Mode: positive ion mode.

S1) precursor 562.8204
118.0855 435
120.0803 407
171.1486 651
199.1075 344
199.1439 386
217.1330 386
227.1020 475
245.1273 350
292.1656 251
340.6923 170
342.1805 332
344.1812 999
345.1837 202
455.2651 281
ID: Fragments with one fitting formula: 120.0803 C8H10N+, 118.0855 C5H12NO2+. Possible markers: 120.0803 (phenylalanine immonium). Observed at 168 s.

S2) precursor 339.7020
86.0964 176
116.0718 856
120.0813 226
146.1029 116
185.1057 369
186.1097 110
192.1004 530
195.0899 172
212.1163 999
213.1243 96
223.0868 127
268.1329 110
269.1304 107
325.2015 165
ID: Fragments with one fitting formula: 120.0813 C8H10N+, 86.0964 C5H12N+. Possible markers: 120.0813 (phenylalanine immonium), 86.0964 (leucine or isoleucine immonium). Observed at 173 s.

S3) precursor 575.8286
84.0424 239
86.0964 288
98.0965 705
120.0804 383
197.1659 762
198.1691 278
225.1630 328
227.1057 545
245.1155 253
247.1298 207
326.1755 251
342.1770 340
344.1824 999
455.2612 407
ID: Fragments with one fitting formula: 120.0804 C8H10N+, 98.0965 C6H12N+, 86.0964 C5H12N+. Possible markers: 120.0804 (phenylalanine immonium), 86.0964 (leucine or isoleucine immonium). Observed at 182 s.

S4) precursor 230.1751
86.0963 534 C5H12N+
87.1074 60
98.9672 68
99.0781 161
109.0667 62
125.0699 110
132.1015 999 C6H14NO2+ (loss of C6H10O)
133.0978 49
140.9983 51
151.1248 68
170.8897 51
181.0924 163
195.1054 49
212.1679 115
ID: C12H24NO3+; most likely C12H23NO3 as [M+H]+. No structure assigned. Likely class: Carboxylic acids and derivatives. A better scan would help confirm this. Observed at 190 s.

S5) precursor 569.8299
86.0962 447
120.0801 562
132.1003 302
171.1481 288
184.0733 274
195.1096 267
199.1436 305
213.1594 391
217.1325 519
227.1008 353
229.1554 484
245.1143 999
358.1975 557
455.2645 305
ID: Fragments with one fitting formula: 120.0801 C8H10N+, 86.0962 C5H12N+. Possible markers: 120.0801 (phenylalanine immonium). Observed at 170 s.

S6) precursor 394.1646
91.0533 134 C7H7+
103.0547 176 C8H7+
144.0886 143
156.0827 298
180.0808 140 C13H10N+
196.0792 143
197.0873 146
210.0920 200 C14H12NO+
288.1582 206
304.1342 796 C20H18NO2+ (loss of C3H6O3)
316.1330 738 C21H18NO2+ (loss of C2H6O3)
334.1433 865 C21H20NO3+ (loss of C2H4O2)
335.1483 149
394.1628 999 C23H24NO5+ precursor
ID: Ion formula probably C23H24NO5+. A better scan would help confirm this. Observed at 190 s.

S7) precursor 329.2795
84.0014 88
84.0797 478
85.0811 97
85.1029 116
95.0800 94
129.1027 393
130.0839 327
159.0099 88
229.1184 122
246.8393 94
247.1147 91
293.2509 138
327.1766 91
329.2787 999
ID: The ion is C18H37N2O3+. Observed at 194 s.

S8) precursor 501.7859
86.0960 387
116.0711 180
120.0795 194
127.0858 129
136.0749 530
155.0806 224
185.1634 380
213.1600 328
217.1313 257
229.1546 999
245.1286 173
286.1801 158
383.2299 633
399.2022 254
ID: Fragments with one fitting formula: 116.0711 C5H10NO2+, 86.0960 C5H12N+. Possible markers: 86.0960 (leucine or isoleucine immonium). Observed at 172 s.

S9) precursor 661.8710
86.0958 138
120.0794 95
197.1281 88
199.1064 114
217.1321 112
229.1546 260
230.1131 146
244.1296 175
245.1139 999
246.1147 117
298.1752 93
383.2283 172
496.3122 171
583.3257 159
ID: Fragments with one fitting formula: 86.0958 C5H12N+. Observed at 169 s.

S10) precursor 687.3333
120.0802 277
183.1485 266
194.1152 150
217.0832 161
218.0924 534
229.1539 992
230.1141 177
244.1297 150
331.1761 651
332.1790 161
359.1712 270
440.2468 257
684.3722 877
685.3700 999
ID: Fragments with one fitting formula: 120.0802 C8H10N+. Possible markers: 120.0802 (phenylalanine immonium). Observed at 163 s.

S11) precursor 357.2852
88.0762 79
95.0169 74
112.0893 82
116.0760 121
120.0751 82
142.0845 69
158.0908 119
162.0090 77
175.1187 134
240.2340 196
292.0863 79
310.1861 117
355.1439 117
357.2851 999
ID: The ion is C18H37N4O3+. A better scan would help confirm this. Observed at 197 s.

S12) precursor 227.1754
84.0824 20
86.0966 415 C5H12N+
95.0859 19 C7H11+
98.0934 24
114.0926 63
127.0943 20
143.9395 25
154.1555 29
157.0663 18
170.1119 20
181.1011 18
182.1518 264
199.1806 58 C11H23N2O+ (loss of CO)
227.1768 999 C12H23N2O2+ precursor
ID: C12H23N2O2+; most likely C12H22N2O2 as [M+H]+. No structure assigned. Likely class: Carboxylic acids and derivatives. A better scan would help confirm this. Observed at 169 s.
Possible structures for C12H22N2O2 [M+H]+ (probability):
- Cyclo(L-leucyl-leucyl), CC(C)CC1NC(=O)C(CC(C)C)NC1=O, p=0.30
- Cyclo-(Leu-Ile), CCC(C)C1N=C(O)C(CC(C)C)N=C1O, p=0.09
- cyclo(L-isoleucyl-isoleucyl), CCC(C)C1NC(=O)C(C(C)CC)NC1=O, p=0.05
- other, p=0.56

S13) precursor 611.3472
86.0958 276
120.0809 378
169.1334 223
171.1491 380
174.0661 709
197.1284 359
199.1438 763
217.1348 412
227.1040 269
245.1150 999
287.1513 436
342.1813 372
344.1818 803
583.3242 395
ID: Fragments with one fitting formula: 120.0809 C8H10N+, 86.0958 C5H12N+. Possible markers: 120.0809 (phenylalanine immonium), 86.0958 (leucine or isoleucine immonium). Observed at 170 s.

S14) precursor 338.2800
116.0699 23 C5H10NO2+
125.1059 14 C7H13N2+
140.0708 6
142.0856 36 C7H12NO2+
153.1252 9
154.1333 15 C8H16N3+
166.1324 32 C9H16N3+
167.1368 5
226.1550 206 C11H20N3O2+
227.1579 18
228.1946 9 C13H26NO2+
338.2802 999 C19H36N3O2+ precursor
ID: Ion formula probably C19H36N3O2+. Observed at 191 s.

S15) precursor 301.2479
84.0806 683 C5H10N+
85.0839 93
85.0997 112
101.1070 50 C5H13N2+
129.1024 375 C6H13N2O+
130.0865 413 C6H12NO2+
147.1123 317 C6H15N2O2+
148.1129 49
155.1461 74
156.0811 78
164.0319 46
186.1444 62
284.2167 63
301.2476 999 C16H33N2O3+ precursor
ID: [M+H]+ of C16H32N2O3; best candidate, uncertain: Lys-C10:0, CCCCCCCCCC(=O)NC(CCCCN)C(=O)O. Likely class: Carboxylic acids and derivatives. Observed at 176 s.
Possible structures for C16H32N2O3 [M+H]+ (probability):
- Lys-C10:0, CCCCCCCCCC(=O)NC(CCCCN)C(=O)O, p=0.62
- other, p=0.38

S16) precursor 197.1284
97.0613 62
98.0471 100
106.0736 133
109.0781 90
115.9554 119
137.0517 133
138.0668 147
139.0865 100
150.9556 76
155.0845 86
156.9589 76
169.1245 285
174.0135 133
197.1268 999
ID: Ion formula probably C10H17N2O2+. A better scan would help confirm this. Observed at 195 s.

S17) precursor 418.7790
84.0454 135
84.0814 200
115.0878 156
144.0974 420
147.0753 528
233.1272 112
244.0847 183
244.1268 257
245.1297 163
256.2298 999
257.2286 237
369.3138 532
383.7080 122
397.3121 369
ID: Fragments with one fitting formula: 147.0753 C5H11N2O3+, 84.0814 C5H10N+, 84.0454 C4H6NO+. Possible markers: 84.0814 (lysine or pipecolate immonium). Observed at 197 s.

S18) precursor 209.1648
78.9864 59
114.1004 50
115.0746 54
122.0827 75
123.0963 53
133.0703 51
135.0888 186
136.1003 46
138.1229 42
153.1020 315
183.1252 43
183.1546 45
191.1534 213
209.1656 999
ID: The ion is C12H21N2O+. A better scan would help confirm this. Observed at 184 s.

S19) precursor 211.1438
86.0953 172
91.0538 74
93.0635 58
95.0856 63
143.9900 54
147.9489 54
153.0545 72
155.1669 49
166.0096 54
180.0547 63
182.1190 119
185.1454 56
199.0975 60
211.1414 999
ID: Fragments with one fitting formula: 95.0856 C7H11+, 91.0538 C7H7+, 86.0953 C5H12N+. Possible markers: 91.0538 (benzyl or tropylium), 86.0953 (leucine or isoleucine immonium). Observed at 187 s.

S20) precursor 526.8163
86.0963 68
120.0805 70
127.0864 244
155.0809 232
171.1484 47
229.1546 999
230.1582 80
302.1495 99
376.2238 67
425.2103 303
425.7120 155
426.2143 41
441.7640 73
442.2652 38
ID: Fragments with one fitting formula: 120.0805 C8H10N+, 86.0963 C5H12N+. Observed at 161 s.

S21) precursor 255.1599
81.0710 131
83.0497 104 C5H7O+
109.1001 418 C8H13+
123.1170 95 C9H15+
125.1108 98
137.0948 150 C9H13O+
163.1408 95
167.0853 104 C13H11+ (loss of CH12O4)
181.0801 124
193.1582 140 C13H21O+ (loss of CH2O3)
195.1374 999 C12H19O2+ (loss of C2H4O2)
196.1472 121
237.0572 127
255.1574 147 C14H23O4+ precursor
ID: Ion formula probably C14H23O4+. Observed at 202 s.
Possible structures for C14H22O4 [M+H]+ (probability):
- CC(=O)OC1CC2CC(C3CCCCC3)OC2O1, p=0.14
- COC(=O)C1CC(C)(C)C2CCC3(OCCO3)C12, p=0.04
- other, p=0.82

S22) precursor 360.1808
103.0377 130 C4H7O3+
156.0793 189 C11H10N+
168.0799 136 C12H10N+
258.1476 246 C16H20NO2+
270.1496 530 C17H20NO2+ (loss of C3H6O3)
271.1522 117
282.1495 472 C18H20NO2+ (loss of C2H6O3)
296.1631 150 C19H22NO2+ (loss of CH2O2 + H2O)
300.1585 412 C18H22NO3+ (loss of C2H4O2)
301.1649 164 C18H23NO3+•
312.1573 117 C19H22NO3+ (loss of CH4O2)
314.1799 153
324.1605 178 C20H22NO3+ (loss of 2 H2O)
360.1803 999 C20H26NO5+ precursor
ID: C20H26NO5+; most likely C20H25NO5 as [M+H]+. No structure assigned. Observed at 190 s.

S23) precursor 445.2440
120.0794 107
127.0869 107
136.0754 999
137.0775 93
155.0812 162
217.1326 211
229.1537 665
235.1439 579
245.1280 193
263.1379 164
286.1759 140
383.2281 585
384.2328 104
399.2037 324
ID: Precursor loses C2H6O to 399.2037. Fragments with one fitting formula: 127.0869 C6H11N2O+. Observed at 168 s.

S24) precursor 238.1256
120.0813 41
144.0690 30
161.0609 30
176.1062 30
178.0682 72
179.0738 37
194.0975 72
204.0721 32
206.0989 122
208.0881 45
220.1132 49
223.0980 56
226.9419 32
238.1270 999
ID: Precursor loses CH4O to 206.0989. Fragments with one fitting formula: 120.0813 C8H10N+. Possible markers: 120.0813 (phenylalanine immonium). Observed at 197 s.

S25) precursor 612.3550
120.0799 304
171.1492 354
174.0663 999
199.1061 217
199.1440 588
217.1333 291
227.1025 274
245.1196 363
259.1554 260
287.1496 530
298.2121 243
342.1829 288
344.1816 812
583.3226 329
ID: No confident match or formula. Observed at 171 s.

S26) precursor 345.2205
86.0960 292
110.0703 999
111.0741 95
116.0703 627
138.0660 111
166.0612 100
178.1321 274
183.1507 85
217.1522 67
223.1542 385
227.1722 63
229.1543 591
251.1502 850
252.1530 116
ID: Fragments with one fitting formula: 116.0703 C5H10NO2+, 86.0960 C5H12N+. Possible markers: 86.0960 (leucine or isoleucine immonium). Observed at 159 s.

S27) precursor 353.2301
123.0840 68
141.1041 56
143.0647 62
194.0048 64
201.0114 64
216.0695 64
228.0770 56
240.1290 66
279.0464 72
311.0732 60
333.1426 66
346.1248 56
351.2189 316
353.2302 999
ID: Unknown. Observed at 188 s.

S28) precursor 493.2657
194.1171 999 C11H16NO2+
195.1214 150
215.1390 162 C10H19N2O3+
223.1442 573 C12H19N2O2+
251.1402 156 C13H19N2O3+
269.1493 129 C13H21N2O4+
279.1339 941 C14H19N2O4+
280.1376 156
348.1921 316 C18H26N3O4+
376.1859 375 C19H26N3O5+
377.1914 108
447.2588 216 C23H35N4O5+ (loss of CH2O2)
448.2620 92
493.2646 227 C24H37N4O7+ precursor
ID: C24H37N4O7+; most likely C24H36N4O7 as [M+H]+. No structure assigned. Observed at 183 s.

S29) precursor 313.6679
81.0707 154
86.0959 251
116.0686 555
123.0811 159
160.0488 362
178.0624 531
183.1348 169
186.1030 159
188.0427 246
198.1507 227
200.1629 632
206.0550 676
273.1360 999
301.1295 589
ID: Fragments with one fitting formula: 86.0959 C5H12N+, 81.0707 C6H9+. Possible markers: 86.0959 (leucine or isoleucine immonium). Observed at 189 s.

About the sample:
Study organism: Homo sapiens
Acquired on: maXis
Preparation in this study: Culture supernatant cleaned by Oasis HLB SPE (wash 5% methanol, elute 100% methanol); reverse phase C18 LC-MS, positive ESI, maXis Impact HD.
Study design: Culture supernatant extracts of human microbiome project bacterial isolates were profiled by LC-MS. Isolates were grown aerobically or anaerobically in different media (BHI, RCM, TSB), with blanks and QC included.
Sample metadata: setting: anaerobic; method: C18 reverse phase, positive ESI, maXis Impact HD; material: culture supernatant; strain: Peptoniphilus lacrimalis UPII 315-B; medium: tryptic soy broth; extract: SPE, 100% methanol elution
Dataset: HMP cultures full set
MassIVE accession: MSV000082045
